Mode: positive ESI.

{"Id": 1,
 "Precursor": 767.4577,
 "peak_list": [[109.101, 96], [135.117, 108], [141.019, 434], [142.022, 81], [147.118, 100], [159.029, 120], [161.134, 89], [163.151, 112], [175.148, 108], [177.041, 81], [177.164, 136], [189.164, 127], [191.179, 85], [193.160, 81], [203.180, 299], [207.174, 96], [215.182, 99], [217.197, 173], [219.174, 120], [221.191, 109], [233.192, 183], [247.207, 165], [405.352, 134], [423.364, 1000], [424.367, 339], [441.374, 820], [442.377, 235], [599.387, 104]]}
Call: Likely Soyasaponin IV, CC1(C)CC(O)C2(C)CCC3(C)C(=CCC4C5(C)CCC(OC6OC(C(=O)O)C(O)C(O)C6OC6OCC(O)C(O)C6O)C(C)(CO)C5CCC43C)C2C1 or a close isomer (C41H66O13, [M+H]+). Confidence 0.84. RT = 327 s.
Peak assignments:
- 441.374: C30H49O2+
- 423.364: C30H47O+
- 405.352: C30H45+
- 247.207: C17H27O+
- 221.191: C15H25O+
- 219.174: C15H23O+
- 207.174: C14H23O+
- 203.180: C15H23+
- 193.160: C13H21O+
- 191.179: C14H23+
- 189.164: C14H21+
- 177.164: C13H21+
- 175.148: C13H19+
- 159.029: C6H7O5+
- 141.019: C6H5O4+
- 135.117: C10H15+
- 109.101: C8H13+
Structure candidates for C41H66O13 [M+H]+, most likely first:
- Soyasaponin IV, CC1(C)CC(O)C2(C)CCC3(C)C(=CCC4C5(C)CCC(OC6OC(C(=O)O)C(O)C(O)C6OC6OCC(O)C(O)C6O)C(C)(CO)C5CCC43C)C2C1: 0.31
- CC1(C)CC(O)C2(C)CCC3(C)C(=CCC4C5(C)CCC(OC6OC(C(=O)O)C(O)C(O)C6OC6OC(CO)C(O)C6O)C(C)(CO)C5CCC43C)C2C1: 0.05
- something else: 0.64

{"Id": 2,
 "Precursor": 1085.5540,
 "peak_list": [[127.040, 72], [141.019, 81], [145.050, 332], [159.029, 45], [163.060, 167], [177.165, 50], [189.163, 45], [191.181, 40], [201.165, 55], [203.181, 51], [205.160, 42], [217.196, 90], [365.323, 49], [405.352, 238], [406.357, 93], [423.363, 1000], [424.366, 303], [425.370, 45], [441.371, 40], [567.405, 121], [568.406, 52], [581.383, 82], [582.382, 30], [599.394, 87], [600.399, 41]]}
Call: Likely CC1=C(O)C(=O)CC(OC2CC(C)(C)CC3C4=CCC5C6(C)CCC(OC7OC(C(=O)O)C(O)C(O)C7OC7OC(CO)C(O)C(O)C7OC7OC(CO)C(O)C(O)C7O)C(C)(CO)C6CCC5(C)C4(C)CCC23C)O1 or a close isomer (C54H84O22, [M+H]+). Class: Prenol lipids. Confidence 0.70. RT = 329 s.
Peak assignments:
- 599.394: C36H55O7+
- 423.363: C30H47O+
- 405.352: C30H45+
- 217.196: C16H25+
- 205.160: C14H21O+
- 201.165: C15H21+
- 189.163: C14H21+
- 177.165: C13H21+
- 163.060: C6H11O5+
- 159.029: C6H7O5+
- 145.050: C6H9O4+
- 141.019: C6H5O4+
- 127.040: C6H7O3+
Structure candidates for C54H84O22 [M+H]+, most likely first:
- CC1=C(O)C(=O)CC(OC2CC(C)(C)CC3C4=CCC5C6(C)CCC(OC7OC(C(=O)O)C(O)C(O)C7OC7OC(CO)C(O)C(O)C7OC7OC(CO)C(O)C(O)C7O)C(C)(CO)C6CCC5(C)C4(C)CCC23C)O1: 0.70
- CC1=C(O)C(=O)CC(OC23CCC(C)(C)CC2C2=CCC4C5(C)CCC(OC6OC(C(=O)O)C(O)C(O)C6OC6OC(CO)C(O)C(O)C6OC6OC(CO)C(O)C(O)C6O)C(C)(CO)C5CCC4(C)C2(C)CC3C)O1: 0.07
- something else: 0.23

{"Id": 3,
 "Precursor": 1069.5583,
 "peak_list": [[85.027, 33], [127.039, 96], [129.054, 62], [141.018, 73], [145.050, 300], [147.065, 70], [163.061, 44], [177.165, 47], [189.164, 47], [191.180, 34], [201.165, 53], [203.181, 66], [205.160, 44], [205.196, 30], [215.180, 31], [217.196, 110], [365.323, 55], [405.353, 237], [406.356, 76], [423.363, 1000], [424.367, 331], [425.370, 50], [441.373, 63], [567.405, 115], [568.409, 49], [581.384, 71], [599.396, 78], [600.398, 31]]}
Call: Likely Soyasaponin bg, CC1=C(O)C(=O)CC(OC2CC(C)(C)CC3C4=CCC5C6(C)CCC(OC7OC(C(=O)O)C(O)C(O)C7OC7OC(CO)C(O)C(O)C7OC7OC(C)C(O)C(O)C7O)C(C)(CO)C6CCC5(C)C4(C)CCC23C)O1 or a close isomer (C54H84O21, [M+H]+). Confidence 0.72. RT = 334 s.
Peak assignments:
- 599.396: C36H55O7+
- 441.373: C30H49O2+
- 423.363: C30H47O+
- 405.353: C30H45+
- 217.196: C16H25+
- 201.165: C15H21+
- 189.164: C14H21+
- 163.061: C6H11O5+
- 147.065: C6H11O4+
- 145.050: C6H9O4+
- 141.018: C6H5O4+
- 129.054: C6H9O3+
- 127.039: C6H7O3+
Structure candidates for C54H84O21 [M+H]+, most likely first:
- Soyasaponin bg, CC1=C(O)C(=O)CC(OC2CC(C)(C)CC3C4=CCC5C6(C)CCC(OC7OC(C(=O)O)C(O)C(O)C7OC7OC(CO)C(O)C(O)C7OC7OC(C)C(O)C(O)C7O)C(C)(CO)C6CCC5(C)C4(C)CCC23C)O1: 0.72
- something else: 0.28

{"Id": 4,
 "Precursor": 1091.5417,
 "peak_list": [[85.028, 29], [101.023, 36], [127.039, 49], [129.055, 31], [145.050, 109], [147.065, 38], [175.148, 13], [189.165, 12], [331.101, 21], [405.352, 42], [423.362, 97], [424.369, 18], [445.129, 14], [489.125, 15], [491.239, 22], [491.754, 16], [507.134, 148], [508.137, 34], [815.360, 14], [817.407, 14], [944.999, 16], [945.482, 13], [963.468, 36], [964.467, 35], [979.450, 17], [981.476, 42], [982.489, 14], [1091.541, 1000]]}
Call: Likely Soyasaponin bg, CC1=C(O)C(=O)CC(OC2CC(C)(C)CC3C4=CCC5C6(C)CCC(OC7OC(C(=O)O)C(O)C(O)C7OC7OC(CO)C(O)C(O)C7OC7OC(C)C(O)C(O)C7O)C(C)(CO)C6CCC5(C)C4(C)CCC23C)O1 or a close isomer (C54H84O21, [M+Na]+). Confidence 0.73. RT = 334 s.
Peak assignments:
- 1091.541: C54H84NaO21+ (precursor)
- 945.482: C48H74NaO17+
- 445.129: C26H21O7+
- 405.352: C30H45+
- 175.148: C13H19+
- 147.065: C6H11O4+
- 145.050: C6H9O4+
- 129.055: C6H9O3+
- 127.039: C6H7O3+
- 101.023: C4H5O3+
- 85.028: C4H5O2+
Structure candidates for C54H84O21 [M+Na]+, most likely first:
- Soyasaponin bg, CC1=C(O)C(=O)CC(OC2CC(C)(C)CC3C4=CCC5C6(C)CCC(OC7OC(C(=O)O)C(O)C(O)C7OC7OC(CO)C(O)C(O)C7OC7OC(C)C(O)C(O)C7O)C(C)(CO)C6CCC5(C)C4(C)CCC23C)O1: 0.47
- something else: 0.53

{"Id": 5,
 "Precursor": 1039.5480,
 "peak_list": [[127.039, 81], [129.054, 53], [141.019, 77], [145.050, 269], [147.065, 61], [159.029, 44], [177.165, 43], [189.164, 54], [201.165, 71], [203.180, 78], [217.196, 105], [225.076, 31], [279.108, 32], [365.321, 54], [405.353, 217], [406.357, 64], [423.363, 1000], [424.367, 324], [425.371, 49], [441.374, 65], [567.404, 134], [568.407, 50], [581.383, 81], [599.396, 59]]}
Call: Likely 3-Rha(1-2)Ara(1-2)GluA-22-DDMP Soyasaponenol B (NMR), CC1=C(O)C(=O)CC(OC2CC(C)(C)CC3C4=CCC5C6(C)CCC(OC7OC(C(=O)O)C(O)C(O)C7OC7OCC(O)C(O)C7OC7OC(C)C(O)C(O)C7O)C(C)(CO)C6CCC5(C)C4(C)CCC23C)O1 or a close isomer (C53H82O20, [M+H]+). Class: Organooxygen compounds. Confidence 0.80. RT = 340 s.
Peak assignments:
- 599.396: C36H55O7+
- 581.383: C36H53O6+
- 441.374: C30H49O2+
- 423.363: C30H47O+
- 405.353: C30H45+
- 365.321: C27H41+
- 203.180: C15H23+
- 189.164: C14H21+
- 159.029: C6H7O5+
- 147.065: C6H11O4+
- 145.050: C6H9O4+
- 141.019: C6H5O4+
- 129.054: C6H9O3+
- 127.039: C6H7O3+
Structure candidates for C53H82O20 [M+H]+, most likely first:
- 3-Rha(1-2)Ara(1-2)GluA-22-DDMP Soyasaponenol B (NMR), CC1=C(O)C(=O)CC(OC2CC(C)(C)CC3C4=CCC5C6(C)CCC(OC7OC(C(=O)O)C(O)C(O)C7OC7OCC(O)C(O)C7OC7OC(C)C(O)C(O)C7O)C(C)(CO)C6CCC5(C)C4(C)CCC23C)O1: 0.80
- something else: 0.20

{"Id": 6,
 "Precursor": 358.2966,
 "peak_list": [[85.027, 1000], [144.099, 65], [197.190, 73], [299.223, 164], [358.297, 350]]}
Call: Ion formula probably C20H40NO4+. This scan alone may not settle the call. Confidence 0.75. RT = 342 s.
Peak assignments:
- 358.297: C20H40NO4+ (precursor)
- 197.190: C13H25O+
- 85.027: C4H5O2+

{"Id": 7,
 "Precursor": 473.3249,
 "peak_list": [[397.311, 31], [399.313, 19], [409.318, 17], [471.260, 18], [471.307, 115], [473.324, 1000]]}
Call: Ion formula probably C27H46NaO5+. RT = 363 s

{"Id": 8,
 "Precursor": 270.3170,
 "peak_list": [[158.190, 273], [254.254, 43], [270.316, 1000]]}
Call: Ion formula probably C18H40N+. This scan alone may not settle the call. Confidence 0.89. RT = 364 s.
Peak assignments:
- 270.316: C18H40N+ (precursor)
- 158.190: C10H24N+

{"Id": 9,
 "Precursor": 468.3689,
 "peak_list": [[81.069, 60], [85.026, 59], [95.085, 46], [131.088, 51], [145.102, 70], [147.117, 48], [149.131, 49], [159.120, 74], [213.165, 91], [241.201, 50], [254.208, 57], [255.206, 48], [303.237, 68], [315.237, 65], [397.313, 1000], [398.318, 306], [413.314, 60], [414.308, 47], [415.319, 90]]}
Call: Composition C27H50NO5+; not identified further. RT = 365 s

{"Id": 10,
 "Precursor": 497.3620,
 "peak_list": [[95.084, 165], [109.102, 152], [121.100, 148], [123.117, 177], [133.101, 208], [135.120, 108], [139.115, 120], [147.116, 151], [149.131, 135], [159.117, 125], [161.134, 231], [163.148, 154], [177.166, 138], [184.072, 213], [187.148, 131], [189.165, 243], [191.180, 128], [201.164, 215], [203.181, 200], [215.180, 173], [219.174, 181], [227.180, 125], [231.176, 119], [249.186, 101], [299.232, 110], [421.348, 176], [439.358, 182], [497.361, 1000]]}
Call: Small ions: 163.148 C12H19+, 159.117 C12H15+, 147.116 C11H15+, 133.101 C10H13+, 123.117 C9H15+, 121.100 C9H13+, 109.102 C8H13+. Formula: undetermined. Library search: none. RT = 386 s

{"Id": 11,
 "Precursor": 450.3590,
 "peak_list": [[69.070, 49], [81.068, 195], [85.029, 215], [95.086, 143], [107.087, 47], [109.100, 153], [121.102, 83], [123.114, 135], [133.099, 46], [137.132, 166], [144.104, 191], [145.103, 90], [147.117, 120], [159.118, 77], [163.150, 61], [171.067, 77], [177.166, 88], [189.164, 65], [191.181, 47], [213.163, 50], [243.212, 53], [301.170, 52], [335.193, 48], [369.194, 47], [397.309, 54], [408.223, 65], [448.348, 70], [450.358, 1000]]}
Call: Composition C27H48NO4+; not identified further. Class: Steroids and steroid derivatives. This scan alone may not settle the call. Confidence 0.90. RT = 394 s.
Peak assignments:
- 450.358: C27H48NO4+ (precursor)
- 397.309: C27H41O2+ (loss of 2 H2O + NH3)
- 243.212: C18H27+
- 213.163: C16H21+
- 189.164: C14H21+
- 171.067: C11H9NO+•
- 159.118: C12H15+
- 147.117: C11H15+
- 137.132: C10H17+
- 109.100: C8H13+
- 95.086: C7H11+
- 85.029: C4H5O2+
- 69.070: C5H9+

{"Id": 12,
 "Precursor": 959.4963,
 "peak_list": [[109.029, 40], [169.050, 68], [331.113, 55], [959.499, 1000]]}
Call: C49H76NaO17+; most likely C49H76O17 as [M+Na]+. No structure assigned. This ion alone may not settle the call. Confidence 0.87. RT = 396 s.
Peak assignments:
- 959.499: C49H76NaO17+ (precursor)
- 331.113: C25H15O+
- 169.050: C8H9O4+
- 109.029: C6H5O2+

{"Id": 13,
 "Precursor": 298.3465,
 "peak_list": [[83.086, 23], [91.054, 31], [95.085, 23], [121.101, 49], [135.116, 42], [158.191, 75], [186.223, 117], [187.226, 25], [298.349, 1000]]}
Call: Small ions: 95.085 C7H11+, 91.054 C7H7+, 83.086 C6H11+. Formula: undetermined. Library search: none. RT = 398 s

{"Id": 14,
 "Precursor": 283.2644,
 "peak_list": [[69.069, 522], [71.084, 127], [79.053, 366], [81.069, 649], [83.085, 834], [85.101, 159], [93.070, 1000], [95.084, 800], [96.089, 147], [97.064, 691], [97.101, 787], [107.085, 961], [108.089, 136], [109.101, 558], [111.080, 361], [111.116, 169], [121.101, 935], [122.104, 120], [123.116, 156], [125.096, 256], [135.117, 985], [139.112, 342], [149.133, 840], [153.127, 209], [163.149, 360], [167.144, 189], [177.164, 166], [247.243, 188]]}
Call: C18H35O2+; most likely C18H34O2 as [M+H]+. No structure assigned. Class: Fatty Acyls. Confidence 0.86. RT = 429 s.
Peak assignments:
- 153.127: C10H17O+
- 149.133: C11H17+
- 139.112: C9H15O+
- 135.117: C10H15+
- 125.096: C8H13O+
- 123.116: C9H15+
- 121.101: C9H13+
- 111.116: C8H15+
- 111.080: C7H11O+
- 109.101: C8H13+
- 107.085: C8H11+
- 97.101: C7H13+
- 97.064: C6H9O+
- 93.070: C7H9+
- 85.101: C6H13+
- 83.085: C6H11+
- 81.069: C6H9+
- 69.069: C5H9+

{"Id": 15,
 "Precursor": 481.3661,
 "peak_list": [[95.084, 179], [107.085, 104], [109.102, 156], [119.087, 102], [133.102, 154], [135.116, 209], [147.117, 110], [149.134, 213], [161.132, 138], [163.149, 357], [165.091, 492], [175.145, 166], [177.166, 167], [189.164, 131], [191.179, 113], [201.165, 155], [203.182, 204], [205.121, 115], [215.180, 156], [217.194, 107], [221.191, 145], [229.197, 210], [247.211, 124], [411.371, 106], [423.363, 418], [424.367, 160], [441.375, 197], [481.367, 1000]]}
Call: C30H50NaO3+; most likely C30H50O3 as [M+Na]+. No structure assigned. Confidence 0.84. RT = 438 s.
Peak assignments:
- 481.367: C30H50NaO3+ (precursor)
- 441.375: C30H49O2+ (loss of HNaO)
- 423.363: C30H47O+ (loss of H3NaO2)
- 215.180: C16H23+
- 205.121: C11H18NaO2+
- 201.165: C15H21+
- 191.179: C14H23+
- 189.164: C14H21+
- 165.091: C10H13O2+
- 163.149: C12H19+
- 161.132: C12H17+
- 147.117: C11H15+
- 135.116: C10H15+
- 133.102: C10H13+
- 109.102: C8H13+
- 107.085: C8H11+

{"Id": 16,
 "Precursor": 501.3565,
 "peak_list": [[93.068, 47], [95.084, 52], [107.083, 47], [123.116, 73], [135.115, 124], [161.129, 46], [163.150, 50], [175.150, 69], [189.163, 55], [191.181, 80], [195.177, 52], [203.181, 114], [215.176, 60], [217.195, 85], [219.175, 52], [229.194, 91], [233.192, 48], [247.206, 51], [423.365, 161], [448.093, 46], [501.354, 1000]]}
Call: Ion formula probably C29H50NaO5+. This scan alone may not settle the call. Confidence 0.75. RT = 439 s.
Peak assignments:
- 501.354: C29H50NaO5+ (precursor)
- 247.206: C17H27O+
- 229.194: C17H25+
- 219.175: C15H23O+
- 217.195: C16H25+
- 189.163: C14H21+
- 123.116: C9H15+
Structure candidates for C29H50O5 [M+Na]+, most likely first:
- CC(=O)OC1CCC2(C)C3CCC4(C)C(C(C)CCCC(C)C)CCC4C3CC(O)C2(O)C1O: 0.21
- CCCCCCCCCCCCC(=O)CC1OC2OC3(C)CCC4C(C)CCC(C1C)C24OO3: 0.04
- CC(C)CCCC(C)C1CCC2C3CC(O)C4(O)CC(OCC(=O)O)CCC4(C)C3CCC12C: 0.03
- something else: 0.72

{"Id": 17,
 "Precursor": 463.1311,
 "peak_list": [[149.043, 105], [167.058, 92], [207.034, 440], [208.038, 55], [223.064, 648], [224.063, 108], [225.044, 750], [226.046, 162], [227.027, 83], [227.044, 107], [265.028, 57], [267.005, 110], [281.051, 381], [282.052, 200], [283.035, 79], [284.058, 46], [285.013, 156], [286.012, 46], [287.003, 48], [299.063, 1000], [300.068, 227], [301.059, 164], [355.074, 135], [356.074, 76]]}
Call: Formula: undetermined. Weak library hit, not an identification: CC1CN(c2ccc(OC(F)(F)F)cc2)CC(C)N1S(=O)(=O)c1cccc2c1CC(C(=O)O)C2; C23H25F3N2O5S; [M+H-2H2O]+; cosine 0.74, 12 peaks. RT = 464 s

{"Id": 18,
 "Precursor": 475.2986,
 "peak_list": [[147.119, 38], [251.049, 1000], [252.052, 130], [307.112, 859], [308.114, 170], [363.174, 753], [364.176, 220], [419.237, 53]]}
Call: Composition C28H44O4P+; not identified further. This scan alone may not settle the call. RT = 493 s

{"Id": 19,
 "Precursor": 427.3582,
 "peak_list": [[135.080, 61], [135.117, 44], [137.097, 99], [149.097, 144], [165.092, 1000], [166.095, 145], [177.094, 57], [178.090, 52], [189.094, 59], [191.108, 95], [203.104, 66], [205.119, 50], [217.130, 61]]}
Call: Composition C29H47O2+; not identified further. This scan alone may not settle the call. RT = 494 s

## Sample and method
Source: Acinonyx jubatus
MS platform: maXis
Preparation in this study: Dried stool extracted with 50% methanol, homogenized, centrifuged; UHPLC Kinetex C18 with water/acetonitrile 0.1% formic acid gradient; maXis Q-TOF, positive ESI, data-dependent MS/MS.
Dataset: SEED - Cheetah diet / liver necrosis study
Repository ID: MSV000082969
